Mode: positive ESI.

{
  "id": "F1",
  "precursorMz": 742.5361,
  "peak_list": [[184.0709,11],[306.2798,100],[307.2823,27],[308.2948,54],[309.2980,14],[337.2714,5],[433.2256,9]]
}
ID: Ion formula probably C41H77NO8P+. Likely class: Glycerophospholipids. Estimated probability 0.68. tR 548 s.
Ranked candidates for C41H76NO8P [M+H]+: 30% LNAPE 18:1/N-18:2, CCCCCC=CCC=CCCCCCCCC(=O)NCCOP(=O)(O)OCC(O)COC(=O)CCCCCCCC=CCCCCCCCC; 70% not listed
Peak assignments: 306.2798 C20H36NO+; 308.2948 C20H38NO+; 337.2714 C21H37O3+

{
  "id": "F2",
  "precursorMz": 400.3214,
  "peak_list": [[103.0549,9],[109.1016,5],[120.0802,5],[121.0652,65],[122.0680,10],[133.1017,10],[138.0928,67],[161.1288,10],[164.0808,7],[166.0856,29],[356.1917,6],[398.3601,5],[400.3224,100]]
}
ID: Likely formula C26H41NO2 ([M+H]+, ion C26H42NO2+). Estimated probability 0.72. tR 549 s.
Peak assignments: 103.0549 C8H7+; 109.1016 C8H13+; 120.0802 C8H10N+; 121.0652 C8H9O+; 133.1017 C10H13+; 166.0856 C9H12NO2+; 400.3224 precursor

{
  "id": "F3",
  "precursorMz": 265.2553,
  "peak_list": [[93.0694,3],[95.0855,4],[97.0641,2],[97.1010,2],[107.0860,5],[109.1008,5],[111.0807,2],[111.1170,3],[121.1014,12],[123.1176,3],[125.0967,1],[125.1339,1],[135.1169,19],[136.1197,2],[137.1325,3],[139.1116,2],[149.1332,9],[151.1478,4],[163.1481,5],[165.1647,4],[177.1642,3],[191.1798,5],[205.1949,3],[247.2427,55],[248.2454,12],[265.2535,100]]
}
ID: By mass alone: 165.1647 C12H21+, 149.1332 C11H17+. tR 574 s.

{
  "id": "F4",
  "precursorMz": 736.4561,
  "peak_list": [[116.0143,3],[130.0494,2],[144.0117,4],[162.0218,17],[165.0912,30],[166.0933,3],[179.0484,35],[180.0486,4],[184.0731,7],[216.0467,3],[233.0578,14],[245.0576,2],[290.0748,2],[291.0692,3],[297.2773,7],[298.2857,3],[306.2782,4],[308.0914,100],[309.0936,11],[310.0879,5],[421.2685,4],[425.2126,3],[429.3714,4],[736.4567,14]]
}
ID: Likely formula C39H65N3O8S ([M+H]+, ion C39H66N3O8S+). Estimated probability 0.88. tR 577 s.
Peak assignments: 162.0218 C5H8NO3S+; 165.0912 C10H13O2+; 180.0486 C9H10NOS+; 233.0578 C8H13N2O4S+; 736.4567 precursor

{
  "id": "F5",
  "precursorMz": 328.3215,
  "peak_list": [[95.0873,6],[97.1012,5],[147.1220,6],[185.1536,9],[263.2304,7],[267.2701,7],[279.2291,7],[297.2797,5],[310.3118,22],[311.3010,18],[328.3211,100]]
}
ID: [M+H]+ of C20H41NO2; probably NAE 18:0, CCCCCCCCCCCCCCCCCC(=O)NCCO or a near isomer. Estimated probability 0.71. tR 578 s.
Ranked candidates for C20H41NO2 [M+H]+: 48% NAE 18:0, CCCCCCCCCCCCCCCCCC(=O)NCCO; 52% not listed
Peak assignments: 97.1012 C7H13+; 185.1536 C11H21O2+; 267.2701 C18H35O+ (C2H7NO lost); 297.2797 C19H37O2+ (CH5N lost); 310.3118 C20H40NO+ (H2O lost); 328.3211 precursor

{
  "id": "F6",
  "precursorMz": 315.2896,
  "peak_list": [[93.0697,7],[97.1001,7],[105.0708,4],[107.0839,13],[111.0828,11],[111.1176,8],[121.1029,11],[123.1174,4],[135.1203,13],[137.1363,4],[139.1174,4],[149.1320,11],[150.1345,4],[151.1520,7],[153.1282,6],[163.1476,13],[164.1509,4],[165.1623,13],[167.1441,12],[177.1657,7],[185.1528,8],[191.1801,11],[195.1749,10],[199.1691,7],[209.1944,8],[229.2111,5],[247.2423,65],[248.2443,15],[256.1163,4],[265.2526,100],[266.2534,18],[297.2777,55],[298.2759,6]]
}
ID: Tentatively methyl 11-hydroxyoctadecanoate, CCCCCCCC(O)CCCCCCCCCC(=O)OC or a related isomer (C19H38O3, [M+H]+). Likely class: Fatty Acyls. Estimated probability 0.52. tR 578 s.
Ranked candidates for C19H38O3 [M+H]+: 15% methyl 10-hydroxyoctadecanoate, CCCCCCCCC(O)CCCCCCCCC(=O)OC; 11% methyl 11-hydroxyoctadecanoate, CCCCCCCC(O)CCCCCCCCCC(=O)OC; 9% Methyl 12-hydroxyoctadecanoate, CCCCCCC(O)CCCCCCCCCCC(=O)OC; 9% methyl 13-hydroxyoctadecanoate, CCCCCC(O)CCCCCCCCCCCC(=O)OC; 9% methyl (9R)-9-hydroxyoctadecanoate, CCCCCCCCCC(O)CCCCCCCC(=O)OC; 47% not listed
Peak assignments: 93.0697 C7H9+; 97.1001 C7H13+; 105.0708 C8H9+; 111.1176 C8H15+; 149.1320 C11H17+; 153.1282 C10H17O+; 163.1476 C12H19+; 167.1441 C11H19O+; 185.1528 C11H21O2+; 199.1691 C12H23O2+; 247.2423 C18H31+ (CH8O3 lost); 265.2526 C18H33O+ (CH6O2 lost); 297.2777 C19H37O2+ (H2O lost)

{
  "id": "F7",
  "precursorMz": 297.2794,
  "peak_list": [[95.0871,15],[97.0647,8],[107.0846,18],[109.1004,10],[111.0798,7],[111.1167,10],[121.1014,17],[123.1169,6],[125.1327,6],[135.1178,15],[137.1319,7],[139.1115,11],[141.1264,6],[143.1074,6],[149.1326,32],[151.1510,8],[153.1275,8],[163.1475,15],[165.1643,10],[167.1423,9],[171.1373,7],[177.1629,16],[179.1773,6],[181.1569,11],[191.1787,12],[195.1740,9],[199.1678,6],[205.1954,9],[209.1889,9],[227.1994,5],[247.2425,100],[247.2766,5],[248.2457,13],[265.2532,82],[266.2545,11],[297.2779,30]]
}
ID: Likely formula C19H36O2 ([M+H]+, ion C19H37O2+). Likely class: Fatty Acyls. Estimated probability 0.96. tR 579 s.
Peak assignments: 97.0647 C6H9O+; 107.0846 C8H11+; 109.1004 C8H13+; 111.0798 C7H11O+; 111.1167 C8H15+; 121.1014 C9H13+; 123.1169 C9H15+; 125.1327 C9H17+; 135.1178 C10H15+; 137.1319 C10H17+; 139.1115 C9H15O+; 141.1264 C9H17O+; 143.1074 C8H15O2+; 149.1326 C11H17+; 153.1275 C10H17O+; 163.1475 C12H19+; 165.1643 C12H21+; 167.1423 C11H19O+; 171.1373 C10H19O2+; 195.1740 C13H23O+; 199.1678 C12H23O2+ (C7H14 lost); 209.1889 C14H25O+ (C5H12O lost); 227.1994 C14H27O2+ (C5H10 lost); 247.2425 C18H31+ (CH6O2 lost); 265.2532 C18H33O+ (CH4O lost); 297.2779 precursor

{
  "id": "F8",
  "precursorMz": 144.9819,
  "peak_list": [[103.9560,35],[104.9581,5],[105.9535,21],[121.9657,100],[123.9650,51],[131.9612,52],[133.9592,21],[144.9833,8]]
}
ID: Reads as inorganic or metal-containing ion. Estimated probability 0.80. tR 582 s.

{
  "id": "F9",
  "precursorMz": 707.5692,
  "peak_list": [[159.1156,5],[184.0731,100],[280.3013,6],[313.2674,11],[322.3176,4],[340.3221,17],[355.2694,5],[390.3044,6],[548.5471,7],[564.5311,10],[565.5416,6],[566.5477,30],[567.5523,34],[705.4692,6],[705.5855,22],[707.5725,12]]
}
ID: Ion formula probably C38H80N2O7P+. Estimated probability 0.60. tR 583 s.
Peak assignments: 159.1156 C12H15+; 184.0731 C5H15NO4P+; 280.3013 C19H38N+; 340.3221 C21H42NO2+; 355.2694 C16H40N2O4P+; 564.5311 C36H70NO3+; 566.5477 C36H72NO3+; 707.5725 precursor

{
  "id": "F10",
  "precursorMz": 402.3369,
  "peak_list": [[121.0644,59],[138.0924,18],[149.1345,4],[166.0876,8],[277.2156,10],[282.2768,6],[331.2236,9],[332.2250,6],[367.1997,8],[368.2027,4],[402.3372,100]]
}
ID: Likely formula C26H43NO2 ([M+H]+, ion C26H44NO2+). Estimated probability 0.88. tR 585 s.
Peak assignments: 121.0644 C8H9O+; 138.0924 C8H12NO+; 277.2156 C18H29O2+; 402.3372 precursor

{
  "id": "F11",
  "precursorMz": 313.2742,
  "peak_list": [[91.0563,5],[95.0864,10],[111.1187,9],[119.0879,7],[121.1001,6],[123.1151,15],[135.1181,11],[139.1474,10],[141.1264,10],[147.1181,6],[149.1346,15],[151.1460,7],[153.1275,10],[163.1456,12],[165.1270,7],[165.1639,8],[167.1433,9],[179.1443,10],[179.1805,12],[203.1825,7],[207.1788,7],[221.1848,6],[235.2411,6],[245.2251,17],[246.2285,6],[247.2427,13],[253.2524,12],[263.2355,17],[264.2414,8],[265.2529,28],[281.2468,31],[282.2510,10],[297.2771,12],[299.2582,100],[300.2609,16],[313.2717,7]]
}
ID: Likely formula C19H36O3 ([M+H]+, ion C19H37O3+). Likely class: Fatty Acyls. Estimated probability 0.89. tR 585 s.
Ranked candidates for C19H36O3 [M+H]+: 44% Methyl 10-oxooctadecanoate, CCCCCCCCC(=O)CCCCCCCCC(=O)OC; 56% not listed
Peak assignments: 95.0864 C7H11+; 121.1001 C9H13+; 139.1474 C10H19+; 141.1264 C9H17O+; 153.1275 C10H17O+; 165.1270 C11H17O+; 165.1639 C12H21+; 167.1433 C11H19O+; 179.1805 C13H23+; 235.2411 C17H31+ (C2H6O3 lost); 245.2251 C18H29+ (CH8O3 lost); 247.2427 C18H31+ (CH6O3 lost); 253.2524 C17H33O+ (C2H4O2 lost); 263.2355 C18H31O+ (CH6O2 lost); 265.2529 C18H33O+ (CH4O2 lost); 281.2468 C18H33O2+ (CH4O lost); 299.2582 C18H35O3+ (CH2 lost); 313.2717 precursor

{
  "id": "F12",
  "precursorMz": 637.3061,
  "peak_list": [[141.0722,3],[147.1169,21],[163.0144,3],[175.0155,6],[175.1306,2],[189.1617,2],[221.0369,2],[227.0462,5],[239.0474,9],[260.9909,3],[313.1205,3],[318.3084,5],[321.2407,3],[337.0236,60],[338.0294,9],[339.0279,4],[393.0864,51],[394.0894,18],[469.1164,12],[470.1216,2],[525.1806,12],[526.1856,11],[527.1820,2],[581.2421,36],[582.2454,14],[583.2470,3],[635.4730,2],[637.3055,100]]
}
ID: Ion formula probably C33H51O8P2+. Estimated probability 0.58. tR 588 s.
Peak assignments: 147.1169 C11H15+; 163.0144 C5H8O4P+; 175.0155 C6H8O4P+; 227.0462 C10H12O4P+; 260.9909 C5H11O8P2+; 321.2407 C20H33O3+; 393.0864 C15H23O8P2+; 469.1164 C21H27O8P2+; 525.1806 C25H35O8P2+; 526.1856 C25H36O8P2+•; 581.2421 C29H43O8P2+ (C4H8 lost); 637.3055 precursor

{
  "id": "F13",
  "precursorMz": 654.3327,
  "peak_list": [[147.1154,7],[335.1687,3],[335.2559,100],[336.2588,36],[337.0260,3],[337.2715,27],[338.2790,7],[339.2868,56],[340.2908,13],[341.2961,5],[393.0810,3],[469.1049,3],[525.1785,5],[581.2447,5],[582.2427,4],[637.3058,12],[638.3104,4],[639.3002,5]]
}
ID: Ion formula probably C33H54NO8P2+. The call may need more than this one scan. Estimated probability 0.57. tR 589 s.
Peak assignments: 335.2559 C21H35O3+; 337.2715 C21H37O3+; 339.2868 C21H39O3+; 525.1785 C25H35O8P2+; 581.2447 C29H43O8P2+ (C4H11N lost); 637.3058 C33H51O8P2+ (NH3 lost)

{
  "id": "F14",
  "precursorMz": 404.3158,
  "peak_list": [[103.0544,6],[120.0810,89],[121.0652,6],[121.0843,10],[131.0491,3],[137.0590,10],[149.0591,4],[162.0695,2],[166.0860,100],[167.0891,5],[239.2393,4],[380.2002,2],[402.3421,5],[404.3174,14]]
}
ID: [M+H]+ of C25H41NO3; probably Phe-C16:0, CCCCCCCCCCCCCCCC(=O)NC(Cc1ccccc1)C(=O)O or a near isomer. Likely class: Carboxylic acids and derivatives. Estimated probability 0.88. tR 592 s.
Ranked candidates for C25H41NO3 [M+H]+: 88% Phe-C16:0, CCCCCCCCCCCCCCCC(=O)NC(Cc1ccccc1)C(=O)O; 12% not listed
Peak assignments: 103.0544 C8H7+; 120.0810 C8H10N+; 121.0652 C8H9O+; 137.0590 C8H9O2+; 166.0860 C9H12NO2+; 404.3174 precursor

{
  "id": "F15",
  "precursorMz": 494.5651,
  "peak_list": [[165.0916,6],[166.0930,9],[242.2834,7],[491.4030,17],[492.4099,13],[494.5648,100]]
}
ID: Ion formula probably C34H72N+. tR 596 s.

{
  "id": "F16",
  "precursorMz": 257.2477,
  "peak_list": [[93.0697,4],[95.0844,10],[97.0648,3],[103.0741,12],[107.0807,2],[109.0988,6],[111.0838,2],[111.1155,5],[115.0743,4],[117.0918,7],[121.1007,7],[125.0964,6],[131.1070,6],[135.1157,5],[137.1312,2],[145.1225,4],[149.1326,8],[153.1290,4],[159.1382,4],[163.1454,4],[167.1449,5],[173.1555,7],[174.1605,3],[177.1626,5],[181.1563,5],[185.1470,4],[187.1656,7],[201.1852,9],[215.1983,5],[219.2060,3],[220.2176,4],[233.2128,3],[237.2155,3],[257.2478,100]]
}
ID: Ion formula C16H33O2+; adduct and structure open. A better scan would help confirm this. tR 596 s.

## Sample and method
Sample origin: Homo sapiens
Instrument: maXis
Study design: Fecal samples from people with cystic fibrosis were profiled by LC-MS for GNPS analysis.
Material: feces
Clinical group: cystic fibrosis
Data set: CF Fecal study
Tags: cystic fibrosis, fecal
